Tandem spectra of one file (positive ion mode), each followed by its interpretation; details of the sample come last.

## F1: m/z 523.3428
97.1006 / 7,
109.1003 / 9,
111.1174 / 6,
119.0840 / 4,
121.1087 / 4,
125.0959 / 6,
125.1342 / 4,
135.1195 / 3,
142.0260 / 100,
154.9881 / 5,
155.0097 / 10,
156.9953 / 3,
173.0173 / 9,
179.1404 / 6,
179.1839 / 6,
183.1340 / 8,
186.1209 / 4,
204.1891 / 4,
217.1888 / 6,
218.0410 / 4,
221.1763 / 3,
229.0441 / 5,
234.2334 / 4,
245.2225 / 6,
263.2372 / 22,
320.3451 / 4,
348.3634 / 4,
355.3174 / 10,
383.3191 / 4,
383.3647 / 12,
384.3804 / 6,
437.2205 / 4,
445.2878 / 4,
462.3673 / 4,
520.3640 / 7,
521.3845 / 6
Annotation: Fragments with one fitting formula: 125.0959 C8H13O+, 111.1174 C8H15+, 109.1003 C8H13+, 97.1006 C7H13+. tR 9.8 min.

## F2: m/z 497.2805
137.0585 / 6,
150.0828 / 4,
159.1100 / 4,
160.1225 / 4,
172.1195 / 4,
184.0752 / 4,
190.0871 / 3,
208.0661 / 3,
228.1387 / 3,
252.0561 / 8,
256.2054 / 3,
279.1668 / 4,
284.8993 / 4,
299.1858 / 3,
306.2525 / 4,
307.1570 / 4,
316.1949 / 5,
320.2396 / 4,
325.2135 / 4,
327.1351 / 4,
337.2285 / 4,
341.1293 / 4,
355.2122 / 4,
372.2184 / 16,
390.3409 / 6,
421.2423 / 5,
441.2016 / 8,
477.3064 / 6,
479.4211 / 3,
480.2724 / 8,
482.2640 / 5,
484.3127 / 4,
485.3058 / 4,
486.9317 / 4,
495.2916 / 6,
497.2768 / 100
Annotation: Tentative composition C28H43NaO4P+. This ion alone may not settle the call. tR 9.9 min.

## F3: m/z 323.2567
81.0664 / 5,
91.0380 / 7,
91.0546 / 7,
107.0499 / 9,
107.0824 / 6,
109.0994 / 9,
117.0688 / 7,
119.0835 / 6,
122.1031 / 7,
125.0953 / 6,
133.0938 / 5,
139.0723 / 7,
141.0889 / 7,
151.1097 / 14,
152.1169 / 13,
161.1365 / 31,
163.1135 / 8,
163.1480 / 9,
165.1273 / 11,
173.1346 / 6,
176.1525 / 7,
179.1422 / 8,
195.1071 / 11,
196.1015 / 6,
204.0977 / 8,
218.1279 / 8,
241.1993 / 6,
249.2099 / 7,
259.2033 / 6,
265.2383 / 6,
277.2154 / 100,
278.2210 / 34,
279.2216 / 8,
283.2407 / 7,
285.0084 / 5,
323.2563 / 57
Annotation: Likely formula C20H34O3 ([M+H]+, ion C20H35O3+). Class: Fatty Acyls. tR 9.7 min.
Annotated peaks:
91.0380 C3H7O3+
91.0546 C7H7+
117.0688 C9H9+
125.0953 C8H13O+
163.1480 C12H19+
165.1273 C11H17O+
179.1422 C12H19O+
277.2154 C18H29O2+ (C2H6O lost)
323.2563 C20H35O3+ (precursor)

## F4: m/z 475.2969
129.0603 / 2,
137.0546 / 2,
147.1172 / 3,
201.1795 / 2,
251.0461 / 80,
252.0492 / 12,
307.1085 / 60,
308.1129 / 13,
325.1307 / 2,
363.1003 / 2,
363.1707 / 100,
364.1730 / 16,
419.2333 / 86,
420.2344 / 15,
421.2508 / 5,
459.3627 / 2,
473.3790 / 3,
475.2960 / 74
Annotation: Likely formula C28H43O4P ([M+H]+, ion C28H44O4P+). Class: Organic phosphoric acids and derivatives. tR 9.9 min.
Annotated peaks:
251.0461 C12H12O4P+
307.1085 C16H20O4P+
363.1707 C20H28O4P+
419.2333 C24H36O4P+ (C4H8 lost)
421.2508 C24H38O4P+ (C4H6 lost)
475.2960 C28H44O4P+ (precursor)
Possible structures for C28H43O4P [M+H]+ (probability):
bis(2,4-ditert-butylphenyl) hydrogen phosphate, CC(C)(C)c1ccc(OP(=O)(O)Oc2ccc(C(C)(C)C)cc2C(C)(C)C)c(C(C)(C)C)c1 0.30
bis(2,6-ditert-butylphenyl) hydrogen phosphate, CC(C)(C)c1cccc(C(C)(C)C)c1OP(=O)(O)Oc1c(C(C)(C)C)cccc1C(C)(C)C 0.07
CC(C)(C)CC(C)(C)c1ccc(OP(=O)(O)Oc2ccc(C(C)(C)CC(C)(C)C)cc2)cc1 0.04
bis(3,5-ditert-butylphenyl) hydrogen phosphate, CC(C)(C)c1cc(OP(=O)(O)Oc2cc(C(C)(C)C)cc(C(C)(C)C)c2)cc(C(C)(C)C)c1 0.03
something else 0.56

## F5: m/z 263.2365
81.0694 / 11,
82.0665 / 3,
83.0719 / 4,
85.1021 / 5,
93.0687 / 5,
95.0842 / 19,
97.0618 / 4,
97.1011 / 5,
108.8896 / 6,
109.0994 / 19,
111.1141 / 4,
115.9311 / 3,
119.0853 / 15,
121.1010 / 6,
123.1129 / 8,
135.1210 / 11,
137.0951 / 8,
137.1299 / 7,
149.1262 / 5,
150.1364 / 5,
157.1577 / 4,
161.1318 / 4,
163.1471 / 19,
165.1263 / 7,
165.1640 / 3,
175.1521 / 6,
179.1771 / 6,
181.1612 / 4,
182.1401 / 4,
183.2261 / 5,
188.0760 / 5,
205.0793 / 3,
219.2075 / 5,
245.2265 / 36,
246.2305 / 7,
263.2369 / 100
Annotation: The ion is C18H31O+. A better scan would help confirm this. tR 9.8 min.

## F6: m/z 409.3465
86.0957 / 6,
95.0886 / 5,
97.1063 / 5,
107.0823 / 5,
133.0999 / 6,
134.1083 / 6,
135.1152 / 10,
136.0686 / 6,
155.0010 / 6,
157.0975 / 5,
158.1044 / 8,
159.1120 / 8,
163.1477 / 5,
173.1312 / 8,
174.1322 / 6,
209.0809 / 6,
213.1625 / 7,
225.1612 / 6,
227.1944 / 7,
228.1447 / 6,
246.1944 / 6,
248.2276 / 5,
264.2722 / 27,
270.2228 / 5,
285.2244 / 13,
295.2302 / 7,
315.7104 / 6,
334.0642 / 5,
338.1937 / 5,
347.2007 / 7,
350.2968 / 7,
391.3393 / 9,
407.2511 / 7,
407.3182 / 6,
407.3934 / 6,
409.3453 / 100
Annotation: Fragments with one fitting formula: 173.1312 C13H17+, 163.1477 C12H19+, 86.0957 C5H12N+. tR 9.9 min.

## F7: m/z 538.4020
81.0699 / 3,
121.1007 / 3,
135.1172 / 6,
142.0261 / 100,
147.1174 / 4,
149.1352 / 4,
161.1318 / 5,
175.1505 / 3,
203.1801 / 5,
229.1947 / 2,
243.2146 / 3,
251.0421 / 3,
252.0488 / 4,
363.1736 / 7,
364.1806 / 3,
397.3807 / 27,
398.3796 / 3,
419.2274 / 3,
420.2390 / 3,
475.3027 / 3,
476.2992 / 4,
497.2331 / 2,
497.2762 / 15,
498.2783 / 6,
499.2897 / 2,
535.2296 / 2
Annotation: Likely formula C31H56NO4P ([M+H]+, ion C31H57NO4P+). Class: Steroids and steroid derivatives. tR 9.9 min.
Annotated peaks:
135.1172 C10H15+
142.0261 C2H9NO4P+
161.1318 C12H17+
203.1801 C15H23+
397.3807 C29H49+
Possible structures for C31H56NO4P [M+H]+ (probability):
CCC(CCC(C)C1CCC2C3CC=C4CC(OP(=O)(O)OCCN)CCC4(C)C3CCC12C)C(C)C 0.30
something else 0.70

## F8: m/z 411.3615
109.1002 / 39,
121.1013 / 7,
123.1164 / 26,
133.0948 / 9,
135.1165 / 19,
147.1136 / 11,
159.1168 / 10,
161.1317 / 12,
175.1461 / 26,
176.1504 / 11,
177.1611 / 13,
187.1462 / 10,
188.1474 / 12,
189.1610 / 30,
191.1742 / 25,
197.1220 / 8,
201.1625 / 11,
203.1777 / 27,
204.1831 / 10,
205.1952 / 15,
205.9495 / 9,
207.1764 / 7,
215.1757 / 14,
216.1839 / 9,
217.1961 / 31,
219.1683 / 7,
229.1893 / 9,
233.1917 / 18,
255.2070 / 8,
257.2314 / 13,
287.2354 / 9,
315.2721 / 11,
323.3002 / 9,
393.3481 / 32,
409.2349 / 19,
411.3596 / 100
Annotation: The ion is C29H47O+. A better scan would help confirm this. tR 9.7 min.

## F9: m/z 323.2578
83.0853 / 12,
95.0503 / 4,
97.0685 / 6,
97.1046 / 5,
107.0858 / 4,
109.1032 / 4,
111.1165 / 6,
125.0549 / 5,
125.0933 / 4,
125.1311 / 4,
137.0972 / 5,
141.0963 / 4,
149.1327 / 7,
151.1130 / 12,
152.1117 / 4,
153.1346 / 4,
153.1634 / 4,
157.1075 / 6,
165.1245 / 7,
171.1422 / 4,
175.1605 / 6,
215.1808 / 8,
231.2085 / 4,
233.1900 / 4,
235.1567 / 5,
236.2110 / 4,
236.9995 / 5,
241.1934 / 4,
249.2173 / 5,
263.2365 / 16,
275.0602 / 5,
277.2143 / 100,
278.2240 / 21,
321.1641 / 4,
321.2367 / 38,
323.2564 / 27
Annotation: Likely formula C20H34O3 ([M+H]+, ion C20H35O3+). Class: Fatty Acyls. tR 9.8 min.
Annotated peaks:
83.0853 C6H11+
111.1165 C8H15+
149.1327 C11H17+
153.1634 C11H21+
263.2365 C18H31O+ (C2H4O2 lost)
277.2143 C18H29O2+ (C2H6O lost)
278.2240 C18H30O2+•
323.2564 C20H35O3+ (precursor)
Possible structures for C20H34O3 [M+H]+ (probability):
ethyl 9-(5-butyl-3-methylfuran-2-yl)nonanoate, CCCCc1cc(C)c(CCCCCCCCC(=O)OCC)o1 0.18
something else 0.82

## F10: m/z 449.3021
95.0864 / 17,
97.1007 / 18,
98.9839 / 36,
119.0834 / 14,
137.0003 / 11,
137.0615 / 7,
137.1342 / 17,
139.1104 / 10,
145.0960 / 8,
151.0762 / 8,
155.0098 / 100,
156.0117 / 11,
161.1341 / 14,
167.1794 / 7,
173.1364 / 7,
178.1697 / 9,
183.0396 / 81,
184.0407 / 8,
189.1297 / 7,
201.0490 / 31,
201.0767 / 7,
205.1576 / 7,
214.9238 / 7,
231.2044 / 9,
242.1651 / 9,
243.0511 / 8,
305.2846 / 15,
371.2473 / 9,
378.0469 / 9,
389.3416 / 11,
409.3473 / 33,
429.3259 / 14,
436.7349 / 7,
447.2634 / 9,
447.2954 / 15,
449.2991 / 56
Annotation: Tentative composition C23H46O6P+. tR 9.9 min.

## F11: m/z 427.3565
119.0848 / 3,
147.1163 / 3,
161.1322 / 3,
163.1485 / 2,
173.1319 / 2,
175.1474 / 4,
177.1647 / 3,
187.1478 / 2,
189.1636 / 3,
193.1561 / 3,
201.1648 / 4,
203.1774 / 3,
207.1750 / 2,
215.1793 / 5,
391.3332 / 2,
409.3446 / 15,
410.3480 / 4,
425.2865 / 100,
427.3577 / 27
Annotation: The ion is C29H47O2+. Some main peaks are unassigned, so the spectrum may be mixed. tR 9.9 min.

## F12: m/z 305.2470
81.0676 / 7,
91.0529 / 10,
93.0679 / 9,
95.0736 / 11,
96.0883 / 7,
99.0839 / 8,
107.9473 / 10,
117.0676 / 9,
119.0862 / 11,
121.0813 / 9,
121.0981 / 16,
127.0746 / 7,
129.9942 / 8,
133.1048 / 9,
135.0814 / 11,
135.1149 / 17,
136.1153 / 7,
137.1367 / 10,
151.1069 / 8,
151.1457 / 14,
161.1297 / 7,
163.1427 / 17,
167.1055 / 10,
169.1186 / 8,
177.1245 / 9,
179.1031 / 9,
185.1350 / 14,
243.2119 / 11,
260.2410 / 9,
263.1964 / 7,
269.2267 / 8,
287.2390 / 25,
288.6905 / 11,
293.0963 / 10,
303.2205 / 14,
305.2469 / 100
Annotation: The ion is C20H33O2+. tR 9.8 min.

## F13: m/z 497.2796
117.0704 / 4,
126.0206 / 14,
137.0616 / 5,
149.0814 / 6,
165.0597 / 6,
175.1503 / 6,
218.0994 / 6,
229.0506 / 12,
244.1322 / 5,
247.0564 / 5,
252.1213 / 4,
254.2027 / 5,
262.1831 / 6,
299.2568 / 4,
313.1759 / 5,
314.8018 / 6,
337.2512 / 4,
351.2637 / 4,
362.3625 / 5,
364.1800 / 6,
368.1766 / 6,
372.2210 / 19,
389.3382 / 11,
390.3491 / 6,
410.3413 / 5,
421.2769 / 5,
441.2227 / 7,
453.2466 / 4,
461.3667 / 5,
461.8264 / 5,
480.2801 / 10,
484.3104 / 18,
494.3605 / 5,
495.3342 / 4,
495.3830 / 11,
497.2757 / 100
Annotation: The ion is C28H43NaO4P+. This ion alone may not settle the call. tR 9.9 min.

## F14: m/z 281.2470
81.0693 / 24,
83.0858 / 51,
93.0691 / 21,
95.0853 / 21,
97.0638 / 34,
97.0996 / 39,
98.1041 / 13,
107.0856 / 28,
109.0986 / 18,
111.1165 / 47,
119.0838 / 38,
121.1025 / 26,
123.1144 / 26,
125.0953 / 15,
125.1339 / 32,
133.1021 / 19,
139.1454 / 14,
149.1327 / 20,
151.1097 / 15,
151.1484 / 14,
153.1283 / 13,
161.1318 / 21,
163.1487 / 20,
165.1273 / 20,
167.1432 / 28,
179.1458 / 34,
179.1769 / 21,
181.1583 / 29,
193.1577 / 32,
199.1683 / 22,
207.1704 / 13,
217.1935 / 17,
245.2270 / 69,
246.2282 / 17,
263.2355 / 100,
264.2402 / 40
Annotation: Likely formula C18H32O2 ([M+H]+, ion C18H33O2+). tR 9.8 min.
Annotated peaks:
81.0693 C6H9+
83.0858 C6H11+
93.0691 C7H9+
95.0853 C7H11+
97.0638 C6H9O+
107.0856 C8H11+
111.1165 C8H15+
125.0953 C8H13O+
149.1327 C11H17+
151.1484 C11H19+
163.1487 C12H19+
165.1273 C11H17O+
167.1432 C11H19O+
181.1583 C12H21O+
193.1577 C13H21O+ (C5H12O lost)
199.1683 C12H23O2+ (C6H10 lost)
217.1935 C16H25+ (C2H8O2 lost)
245.2270 C18H29+ (2 H2O lost)
263.2355 C18H31O+ (H2O lost)

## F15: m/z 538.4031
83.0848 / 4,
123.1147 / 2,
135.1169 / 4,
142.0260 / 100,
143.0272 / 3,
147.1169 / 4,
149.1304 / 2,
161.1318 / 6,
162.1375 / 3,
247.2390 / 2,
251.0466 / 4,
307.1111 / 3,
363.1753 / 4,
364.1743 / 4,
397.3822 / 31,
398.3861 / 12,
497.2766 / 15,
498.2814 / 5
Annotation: Likely formula C31H56NO4P ([M+H]+, ion C31H57NO4P+). Class: Steroids and steroid derivatives. tR 9.9 min.
Annotated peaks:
83.0848 C6H11+
142.0260 C2H9NO4P+
147.1169 C11H15+
161.1318 C12H17+
397.3822 C29H49+
Possible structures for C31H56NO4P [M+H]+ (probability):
CCC(CCC(C)C1CCC2C3CC=C4CC(OP(=O)(O)OCCN)CCC4(C)C3CCC12C)C(C)C 0.30
something else 0.70

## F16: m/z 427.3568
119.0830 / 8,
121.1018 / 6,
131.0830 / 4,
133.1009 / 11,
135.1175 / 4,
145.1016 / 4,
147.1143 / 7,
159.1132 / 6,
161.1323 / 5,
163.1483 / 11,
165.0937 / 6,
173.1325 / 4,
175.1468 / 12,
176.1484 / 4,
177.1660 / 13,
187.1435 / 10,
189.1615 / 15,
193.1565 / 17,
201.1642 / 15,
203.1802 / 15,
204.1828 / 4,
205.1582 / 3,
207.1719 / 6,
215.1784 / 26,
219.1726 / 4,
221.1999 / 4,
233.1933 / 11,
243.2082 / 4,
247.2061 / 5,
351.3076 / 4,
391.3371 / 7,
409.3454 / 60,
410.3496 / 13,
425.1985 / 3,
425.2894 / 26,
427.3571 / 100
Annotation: The ion is C29H47O2+. A better scan would help confirm this. tR 9.9 min.
Annotated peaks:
121.1018 C9H13+
133.1009 C10H13+
135.1175 C10H15+
145.1016 C11H13+
161.1323 C12H17+
163.1483 C12H19+
173.1325 C13H17+
175.1468 C13H19+
201.1642 C15H21+
205.1582 C14H21O+
215.1784 C16H23+
247.2061 C17H27O+
391.3371 C29H43+ (2 H2O lost)
409.3454 C29H45O+ (H2O lost)
427.3571 C29H47O2+ (precursor)

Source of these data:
Source: Mus musculus
Instrument: maXis
Health: autism spectrum disorder model
Dataset: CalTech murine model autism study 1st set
